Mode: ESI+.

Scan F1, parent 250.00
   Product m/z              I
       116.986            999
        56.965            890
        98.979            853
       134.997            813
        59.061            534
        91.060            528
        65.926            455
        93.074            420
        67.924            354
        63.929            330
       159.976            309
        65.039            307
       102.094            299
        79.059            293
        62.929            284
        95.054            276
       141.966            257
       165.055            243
Reads as inorganic or metal-containing ion. This scan alone may not settle the call. tR 5.7 min.

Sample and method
Mass spectrometer: Q Exactive HF-X
This injection: extract: water (water-soluble organic compounds); material: retention time index standard mix; run type: standard
Dataset: MCOH LC-Orbitrap HRMS ESI+ WSOC Dataset
